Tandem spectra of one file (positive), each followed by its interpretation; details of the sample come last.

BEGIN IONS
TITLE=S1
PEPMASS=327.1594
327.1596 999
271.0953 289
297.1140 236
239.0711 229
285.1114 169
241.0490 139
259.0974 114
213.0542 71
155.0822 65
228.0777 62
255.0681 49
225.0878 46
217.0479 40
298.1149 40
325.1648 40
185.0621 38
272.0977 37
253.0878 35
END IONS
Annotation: Losses from the precursor: C3H6 to 285.1114, C5H8 to 259.0974. Ion formula C20H23O4+; adduct and structure open. This scan alone may not settle the call. It comes off at 4.0 min.

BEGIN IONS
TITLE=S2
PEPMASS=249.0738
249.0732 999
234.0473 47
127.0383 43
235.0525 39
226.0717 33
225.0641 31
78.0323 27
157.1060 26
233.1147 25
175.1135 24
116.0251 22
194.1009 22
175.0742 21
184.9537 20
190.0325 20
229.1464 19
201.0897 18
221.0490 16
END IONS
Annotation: Losses from the precursor: C2H2O3 to 175.0742. Best ion formula, uncertain: C11H14NaO5+. This scan alone may not settle the call. It comes off at 4.1 min.

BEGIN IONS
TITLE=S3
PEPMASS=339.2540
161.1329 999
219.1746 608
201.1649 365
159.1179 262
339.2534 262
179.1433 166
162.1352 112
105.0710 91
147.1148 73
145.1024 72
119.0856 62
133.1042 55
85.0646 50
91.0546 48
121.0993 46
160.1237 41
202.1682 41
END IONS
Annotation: Best ion formula, uncertain: C20H35O4+. This scan alone may not settle the call. (p = 0.89). It comes off at 4.1 min.

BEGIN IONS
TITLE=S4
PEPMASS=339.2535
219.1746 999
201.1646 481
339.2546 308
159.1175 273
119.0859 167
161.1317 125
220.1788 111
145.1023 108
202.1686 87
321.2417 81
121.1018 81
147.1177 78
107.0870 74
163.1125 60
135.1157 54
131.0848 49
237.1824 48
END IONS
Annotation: Best ion formula, uncertain: C20H35O4+. This scan alone may not settle the call. (p = 0.90). It comes off at 4.2 min.

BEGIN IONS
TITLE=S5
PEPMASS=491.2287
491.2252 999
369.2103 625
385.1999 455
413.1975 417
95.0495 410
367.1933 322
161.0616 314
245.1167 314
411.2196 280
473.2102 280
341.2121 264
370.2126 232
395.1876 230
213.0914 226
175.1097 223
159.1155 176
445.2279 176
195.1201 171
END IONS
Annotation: Low-mass fragments fit 95.0495 C6H7O+. It comes off at 4.4 min.

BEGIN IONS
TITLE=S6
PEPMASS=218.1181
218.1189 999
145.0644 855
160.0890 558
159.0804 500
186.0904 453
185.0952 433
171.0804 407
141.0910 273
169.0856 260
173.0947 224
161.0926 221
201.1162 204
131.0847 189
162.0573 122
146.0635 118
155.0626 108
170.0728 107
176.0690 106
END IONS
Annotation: Ion formula C13H16NO2+; adduct and structure open. This scan alone may not settle the call. (p = 0.97). It comes off at 4.4 min.

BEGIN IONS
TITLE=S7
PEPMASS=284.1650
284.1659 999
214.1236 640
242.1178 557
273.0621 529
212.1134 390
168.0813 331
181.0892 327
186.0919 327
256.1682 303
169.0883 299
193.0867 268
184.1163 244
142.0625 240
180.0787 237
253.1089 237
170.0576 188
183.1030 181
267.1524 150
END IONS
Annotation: Losses from the precursor: C3H6 to 242.1178. Ion formula C18H22NO2+; adduct and structure open. It comes off at 4.5 min.

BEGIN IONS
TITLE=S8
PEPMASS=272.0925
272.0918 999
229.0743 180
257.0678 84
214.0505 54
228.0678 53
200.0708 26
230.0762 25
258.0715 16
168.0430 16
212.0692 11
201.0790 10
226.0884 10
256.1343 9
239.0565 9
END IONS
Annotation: Ion formula C15H14NO4+; adduct and structure open. This scan alone may not settle the call. (p = 0.95). It comes off at 4.5 min.
Structure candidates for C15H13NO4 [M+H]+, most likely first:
- 1-hydroxy-5,7-dimethoxy-10H-acridin-9-one, COc1cc(OC)c2[nH]c3cccc(O)c3c(=O)c2c1 5%
- Pummeline, COc1cc(O)c2c(=O)c3ccc(O)cc3n(C)c2c1 4%
- 3,6-dimethoxy-2-methyl-9H-carbazole-1,4-dione, COC1=C(C)C(=O)c2[nH]c3ccc(OC)cc3c2C1=O 3%
- none of these 88%

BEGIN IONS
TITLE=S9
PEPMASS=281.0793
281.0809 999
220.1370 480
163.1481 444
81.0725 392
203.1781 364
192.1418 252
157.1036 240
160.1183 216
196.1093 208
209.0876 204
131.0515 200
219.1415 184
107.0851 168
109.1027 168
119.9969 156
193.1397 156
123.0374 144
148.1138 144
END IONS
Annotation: Low-mass fragments fit 107.0851 C8H11+. It comes off at 4.5 min.

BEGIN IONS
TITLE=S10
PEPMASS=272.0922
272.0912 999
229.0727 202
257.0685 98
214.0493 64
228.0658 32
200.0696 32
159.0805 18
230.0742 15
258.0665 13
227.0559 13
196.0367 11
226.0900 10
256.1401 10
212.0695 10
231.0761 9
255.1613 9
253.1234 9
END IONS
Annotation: Ion formula C15H14NO4+; adduct and structure open. This scan alone may not settle the call. It comes off at 4.5 min.

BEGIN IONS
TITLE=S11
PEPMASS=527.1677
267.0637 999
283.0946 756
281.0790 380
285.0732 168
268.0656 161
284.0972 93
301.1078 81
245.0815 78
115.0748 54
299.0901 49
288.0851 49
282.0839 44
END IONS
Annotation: Ion C29H28NaO8+, likely [M+Na]+ of C29H28O8; structure open. (p = 0.75). It comes off at 4.5 min.

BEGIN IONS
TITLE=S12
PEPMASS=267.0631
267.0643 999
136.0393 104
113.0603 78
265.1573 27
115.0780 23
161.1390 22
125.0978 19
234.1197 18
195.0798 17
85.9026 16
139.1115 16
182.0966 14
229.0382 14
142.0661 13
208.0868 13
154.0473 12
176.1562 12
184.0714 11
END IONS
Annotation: Ion formula C14H12NaO4+; adduct and structure open. This ion alone may not settle the call. It comes off at 4.6 min.

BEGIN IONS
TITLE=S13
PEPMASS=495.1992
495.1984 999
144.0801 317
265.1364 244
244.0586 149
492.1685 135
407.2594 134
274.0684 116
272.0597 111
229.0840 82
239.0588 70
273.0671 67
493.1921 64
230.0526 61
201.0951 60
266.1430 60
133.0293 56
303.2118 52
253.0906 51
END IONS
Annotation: Best ion formula, uncertain: C26H32NaO8+. This scan alone may not settle the call. It comes off at 4.7 min.

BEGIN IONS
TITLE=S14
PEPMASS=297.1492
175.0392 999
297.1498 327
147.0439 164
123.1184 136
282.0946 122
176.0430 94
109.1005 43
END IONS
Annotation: Ion formula C19H21O3+; adduct and structure open. This scan alone may not settle the call. (p = 0.93). It comes off at 4.8 min.

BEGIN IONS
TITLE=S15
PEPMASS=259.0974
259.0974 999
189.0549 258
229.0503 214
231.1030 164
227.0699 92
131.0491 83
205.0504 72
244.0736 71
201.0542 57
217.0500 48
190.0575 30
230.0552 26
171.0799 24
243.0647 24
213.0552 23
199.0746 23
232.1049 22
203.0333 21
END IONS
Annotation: Losses from the precursor: CO to 231.1030, C3H6 to 217.0500. Fragment formulas: 229.0503 C13H9O4+, 227.0699 C14H11O3+, 189.0549 C11H9O3+, 131.0491 C9H7O+. Ion C15H15O4+, likely [M+H]+ of C15H14O4; structure open. (p = 0.87). It comes off at 4.9 min.
Structure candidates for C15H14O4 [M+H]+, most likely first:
- Xanthoxyletin, COc1c2c(cc3oc(=O)ccc13)OC(C)(C)C=C2 24%
- 5-Methoxyseselin, COc1cc2c(c3oc(=O)ccc13)C=CC(C)(C)O2 7%
- none of these 69%

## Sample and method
Organism or sample type: Citrus sinensis
Acquired on: maXis 4G
Preparation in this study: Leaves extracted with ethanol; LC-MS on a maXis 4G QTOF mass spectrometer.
Material: leaf
Extract: ethanol
Method: maXis 4G LC-MS
Project: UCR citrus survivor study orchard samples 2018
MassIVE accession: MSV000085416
